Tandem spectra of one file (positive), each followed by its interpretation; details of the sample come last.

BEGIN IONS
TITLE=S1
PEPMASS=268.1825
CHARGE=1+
91.055 73 C7H7+
176.120 30 C9H19ClN+ loss of C7H8
245.048 2
268.183 100 precursor
END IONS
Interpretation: Likely formula C16H27ClN ([M]+, ion C16H27ClN+). Likely class: Benzene and substituted derivatives. RT 432 s.
Possible structures (probability): C[N+](C)(CCCCCCCCl)Cc1ccccc1 as [M]+ (in silico), p=15%; N-benzyl-N-(2-chloroethyl)heptan-1-amine, CCCCCCCN(CCCl)Cc1ccccc1 as [M+H]+, p=8%; other, p=77%

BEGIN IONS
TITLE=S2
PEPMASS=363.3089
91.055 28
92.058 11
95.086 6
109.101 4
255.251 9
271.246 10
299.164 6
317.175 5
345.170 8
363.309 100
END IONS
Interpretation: Likely formula C23H40NO2 ([M]+, ion C23H40NO2+). The selected precursor is its M+1 isotope peak. RT 444 s.

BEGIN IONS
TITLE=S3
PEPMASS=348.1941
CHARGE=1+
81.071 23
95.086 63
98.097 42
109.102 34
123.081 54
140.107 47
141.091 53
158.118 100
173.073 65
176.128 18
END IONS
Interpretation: Fragments with one fitting formula: 158.118 C8H16NO2+, 141.091 C8H13O2+, 140.107 C8H14NO+, 123.081 C8H11O+, 109.102 C8H13+, 98.097 C6H12N+, 95.086 C7H11+, 81.071 C6H9+. Formula: undetermined. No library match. RT 447 s.

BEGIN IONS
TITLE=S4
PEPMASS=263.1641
119.086 15 C9H11+
133.101 17 C10H13+
147.080 18 C10H11O+
161.096 19 C11H13O+
203.107 24 C13H15O2+ loss of C3H8O
203.143 23 C14H19O+ loss of C2H4O2
217.123 19 C14H17O2+ loss of C2H6O
245.118 31
245.154 26 C16H21O2+ loss of H2O
263.165 100 precursor
END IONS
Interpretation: Composition C16H23O3+; not identified further. RT 451 s.

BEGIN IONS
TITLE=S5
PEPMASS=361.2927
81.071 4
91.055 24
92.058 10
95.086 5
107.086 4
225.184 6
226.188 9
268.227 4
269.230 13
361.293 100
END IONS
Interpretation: Composition C23H38NO2+; not identified further. Likely class: Benzene and substituted derivatives. The selected precursor is its M+1 isotope peak. RT 456 s.

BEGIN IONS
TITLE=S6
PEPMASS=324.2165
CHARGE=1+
81.070 5 C6H9+
84.045 8 C4H6NO+
95.086 13 C7H11+
102.055 12 C4H8NO2+
109.102 6 C8H13+
120.066 47 C4H10NO3+
121.101 39 C9H13+
135.117 15 C10H15+
177.164 100 C13H21+
324.217 15 precursor
END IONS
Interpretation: Likely formula C18H29NO4 ([M+H]+, ion C18H30NO4+). Likely class: Carboxylic acids and derivatives. RT 460 s.

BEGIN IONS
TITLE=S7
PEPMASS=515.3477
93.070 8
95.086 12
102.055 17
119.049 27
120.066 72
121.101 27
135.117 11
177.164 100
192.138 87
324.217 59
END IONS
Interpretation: Fragments with one fitting formula: 135.117 C10H15+, 121.101 C9H13+, 120.066 C4H10NO3+, 102.055 C4H8NO2+, 95.086 C7H11+, 93.070 C7H9+. Formula: undetermined. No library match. RT 460 s.

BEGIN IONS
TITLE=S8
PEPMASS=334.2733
91.055 40 C7H7+
100.076 2 C5H10NO+
107.050 8 C7H7O+
226.217 3 C14H28NO+
228.232 10 C14H30NO+
242.211 20 C14H28NO2+ loss of C7H8
316.157 2
316.196 2
317.176 2
334.274 100 precursor
END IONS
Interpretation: Likely formula C21H36NO2 ([M]+, ion C21H36NO2+). RT 463 s.
Possible structures for C21H36NO2 [M]+ (probability): C[N+](C)(CCCCCCCCCCCC(=O)O)Cc1ccccc1 (in silico), p=19%; benzyl-(2-decoxy-2-oxoethyl)-dimethylazanium, CCCCCCCCCCOC(=O)C[N+](C)(C)Cc1ccccc1, p=5%; other, p=76%

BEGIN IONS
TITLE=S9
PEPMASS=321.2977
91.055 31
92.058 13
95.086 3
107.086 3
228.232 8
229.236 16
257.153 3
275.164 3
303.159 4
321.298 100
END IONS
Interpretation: Fragments with one fitting formula: 107.086 C8H11+, 95.086 C7H11+, 91.055 C7H7+. Often a marker: 91.055 (benzyl or tropylium); isomers are possible. Formula: undetermined. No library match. RT 469 s.

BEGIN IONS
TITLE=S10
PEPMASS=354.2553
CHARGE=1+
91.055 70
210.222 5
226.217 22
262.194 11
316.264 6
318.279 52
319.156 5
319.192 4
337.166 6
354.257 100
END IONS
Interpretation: Losses from the precursor: HCl to 318.279. Fragments with one fitting formula: 91.055 C7H7+. Often a marker: 91.055 (benzyl or tropylium); isomers are possible. Formula: undetermined. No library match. RT 472 s.

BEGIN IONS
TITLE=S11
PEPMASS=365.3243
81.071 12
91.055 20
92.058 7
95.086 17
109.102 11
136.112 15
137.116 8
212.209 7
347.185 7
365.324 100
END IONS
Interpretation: Fragments with one fitting formula: 136.112 C9H14N+, 109.102 C8H13+, 95.086 C7H11+, 91.055 C7H7+, 81.071 C6H9+. Often a marker: 91.055 (benzyl or tropylium); isomers are possible. Formula: undetermined. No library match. RT 472 s.

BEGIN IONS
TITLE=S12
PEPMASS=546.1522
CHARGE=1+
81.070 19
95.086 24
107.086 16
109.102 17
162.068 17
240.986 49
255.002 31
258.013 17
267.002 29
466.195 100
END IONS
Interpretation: Fragments with one fitting formula: 109.102 C8H13+, 107.086 C8H11+, 95.086 C7H11+, 81.070 C6H9+. Formula: undetermined. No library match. RT 474 s.

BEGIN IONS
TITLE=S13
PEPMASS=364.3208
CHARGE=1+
81.070 13 C6H9+
91.055 24 C7H7+
95.086 18 C7H11+
109.102 11 C8H13+
123.117 6 C9H15+
136.112 20 C9H14N+
211.206 10 C14H27O+
329.174 5
347.186 5
364.321 100 precursor
END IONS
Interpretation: Ion formula probably C23H42NO2+. RT 483 s.

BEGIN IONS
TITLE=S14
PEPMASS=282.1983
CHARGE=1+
83.086 2
91.055 64 C7H7+
97.102 2
107.086 2
119.086 2
152.070 2
190.136 28 C10H21ClN+ loss of C7H8
264.196 2
265.143 2
282.198 100 precursor
END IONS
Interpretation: Ion formula probably C17H29ClN+. Likely class: Benzene and substituted derivatives. RT 483 s.

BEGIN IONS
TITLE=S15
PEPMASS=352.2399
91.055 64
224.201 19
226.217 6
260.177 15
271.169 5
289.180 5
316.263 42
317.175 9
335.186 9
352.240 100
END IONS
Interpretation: Losses from the precursor: HCl to 316.263. Fragments with one fitting formula: 91.055 C7H7+. Often a marker: 91.055 (benzyl or tropylium); isomers are possible. Formula: undetermined. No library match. RT 486 s.

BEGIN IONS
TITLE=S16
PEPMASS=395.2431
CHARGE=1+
95.086 58 C7H11+
107.086 55 C8H11+
109.102 67 C8H13+
119.086 62 C9H11+
137.096 69 C9H13O+
145.101 96 C11H13+
147.117 83 C11H15+
163.112 85 C11H15O+
271.206 59 C19H27O+
299.200 100
END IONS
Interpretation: Likely formula C22H34O6 ([M+H]+, ion C22H35O6+). RT 495 s.

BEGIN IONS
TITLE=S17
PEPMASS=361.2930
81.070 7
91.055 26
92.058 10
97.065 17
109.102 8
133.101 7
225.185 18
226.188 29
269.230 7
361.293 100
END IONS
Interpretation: Composition C23H38NO2+; not identified further. Likely class: Benzene and substituted derivatives. The selected precursor is its M+1 isotope peak. RT 505 s.

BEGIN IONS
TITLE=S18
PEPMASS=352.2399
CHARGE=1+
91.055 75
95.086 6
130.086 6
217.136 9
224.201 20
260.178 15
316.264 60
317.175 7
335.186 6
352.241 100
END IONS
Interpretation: Losses from the precursor: HCl to 316.264. Fragments with one fitting formula: 130.086 C6H12NO2+, 95.086 C7H11+, 91.055 C7H7+. Often a marker: 91.055 (benzyl or tropylium); isomers are possible. Formula: undetermined. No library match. RT 509 s.

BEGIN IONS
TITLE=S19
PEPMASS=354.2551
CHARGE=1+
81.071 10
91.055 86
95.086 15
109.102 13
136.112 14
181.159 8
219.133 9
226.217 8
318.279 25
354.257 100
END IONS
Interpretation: Losses from the precursor: HCl to 318.279. Fragments with one fitting formula: 136.112 C9H14N+, 109.102 C8H13+, 95.086 C7H11+, 91.055 C7H7+, 81.071 C6H9+. Often a marker: 91.055 (benzyl or tropylium); isomers are possible. Formula: undetermined. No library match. RT 532 s.

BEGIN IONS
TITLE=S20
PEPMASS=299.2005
81.071 30 C6H9+
93.070 29 C7H9+
95.086 40 C7H11+
119.086 37 C9H11+
175.052 30
197.133 37 C15H17+
253.075 100
271.085 92
281.185 30
299.202 88 precursor
END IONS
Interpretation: Composition C20H27O2+; not identified further. RT 532 s.

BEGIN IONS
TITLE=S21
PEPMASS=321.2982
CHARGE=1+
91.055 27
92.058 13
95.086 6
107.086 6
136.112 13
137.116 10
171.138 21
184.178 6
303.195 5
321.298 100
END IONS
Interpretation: Composition C21H38NO+; not identified further. Likely class: Benzene and substituted derivatives. The selected precursor is its M+1 isotope peak. RT 533 s.

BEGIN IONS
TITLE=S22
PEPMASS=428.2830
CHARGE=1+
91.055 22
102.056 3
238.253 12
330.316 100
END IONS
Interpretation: Tentative formulas, best first: C23H42NO4S+, score 0.58. The first would be C23H41NO4S as [M+H]+. If C23H42NO4S+: main product ions: 330.316 C23H40N+, 238.253 C16H32N+, 91.055 C7H7+. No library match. RT 535 s.

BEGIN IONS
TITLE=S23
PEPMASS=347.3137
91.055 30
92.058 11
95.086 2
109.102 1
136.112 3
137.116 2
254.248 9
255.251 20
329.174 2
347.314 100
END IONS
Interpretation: Likely formula C23H40NO ([M]+, ion C23H40NO+). Likely class: Benzene and substituted derivatives. The selected precursor is its M+1 isotope peak. RT 544 s.

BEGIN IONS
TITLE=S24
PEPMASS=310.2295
84.081 3 C5H10N+
91.055 59 C7H7+
130.086 9
182.190 2
218.167 28 C12H25ClN+ loss of C7H8
264.167 2
275.200 2
292.163 2
293.211 2
310.229 100 precursor
END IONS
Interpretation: Likely formula C19H32ClN ([M+H]+, ion C19H33ClN+). RT 552 s.
Possible structures (probability): N-benzyl-12-chlorododecan-1-amine, ClCCCCCCCCCCCCNCc1ccccc1 as [M+H]+, p=8%; benzyl-(chloromethyl)-decyl-methylazanium, CCCCCCCCCC[N+](C)(CCl)Cc1ccccc1 as [M]+, p=4%; other, p=88%

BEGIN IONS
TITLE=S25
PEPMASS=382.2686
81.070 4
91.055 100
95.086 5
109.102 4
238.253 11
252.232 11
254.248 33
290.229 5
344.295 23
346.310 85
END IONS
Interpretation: Fragments with one fitting formula: 95.086 C7H11+, 91.055 C7H7+. Often a marker: 91.055 (benzyl or tropylium); isomers are possible. Formula: undetermined. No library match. RT 566 s.

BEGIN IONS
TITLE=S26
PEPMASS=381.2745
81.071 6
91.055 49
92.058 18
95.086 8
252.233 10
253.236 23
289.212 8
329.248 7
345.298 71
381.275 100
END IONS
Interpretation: Losses from the precursor: HCl to 345.298, C5H7NO3 to 252.233. Fragments with one fitting formula: 95.086 C7H11+, 91.055 C7H7+. Often a marker: 91.055 (benzyl or tropylium); isomers are possible. Formula: undetermined. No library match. RT 566 s.

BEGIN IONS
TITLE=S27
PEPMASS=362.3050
84.081 48 C5H10N+
85.102 35 C6H13+
91.055 52 C7H7+
95.086 32 C7H11+
113.096 38 C7H13O+
256.263 40 C16H34NO+
277.216 94
295.227 88
309.242 71
362.307 100 precursor
END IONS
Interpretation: Ion formula probably C23H40NO2+. RT 574 s.

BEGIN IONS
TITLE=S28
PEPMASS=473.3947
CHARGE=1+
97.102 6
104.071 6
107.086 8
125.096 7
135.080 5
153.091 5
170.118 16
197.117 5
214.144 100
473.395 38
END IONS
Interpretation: Fragments with one fitting formula: 135.080 C9H11O+, 125.096 C8H13O+, 107.086 C8H11+, 104.071 C4H10NO2+, 97.102 C7H13+. Formula: undetermined. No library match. RT 577 s.

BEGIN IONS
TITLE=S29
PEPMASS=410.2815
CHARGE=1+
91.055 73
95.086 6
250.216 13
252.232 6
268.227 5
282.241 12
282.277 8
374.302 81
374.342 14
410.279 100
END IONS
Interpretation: Fragments with one fitting formula: 95.086 C7H11+, 91.055 C7H7+. Often a marker: 91.055 (benzyl or tropylium); isomers are possible. Formula: undetermined. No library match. RT 587 s.

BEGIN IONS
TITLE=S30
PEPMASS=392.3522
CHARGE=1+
91.055 38 C7H7+
95.086 2 C7H11+
149.023 2
149.036 5
151.033 6
164.107 6 C10H14NO+
268.264 13 C17H34NO+
270.279 11 C17H36NO+
300.290 18 C18H38NO2+ loss of C7H8
392.352 100 precursor
END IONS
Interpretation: Likely formula C25H45NO2 ([M+H]+, ion C25H46NO2+). RT 593 s.

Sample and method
Source given for the study: environmental samples
Instrument: Q Exactive
Preparation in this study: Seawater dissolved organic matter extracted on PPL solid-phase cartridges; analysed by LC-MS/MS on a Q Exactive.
Setting: coastal survey (MBHUI)
Material: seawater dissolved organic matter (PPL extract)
Extract: PPL solid phase extraction
Title: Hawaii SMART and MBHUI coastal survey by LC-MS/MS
Tags: DOM, Hawaii, Non-targeted LC-MS/MS
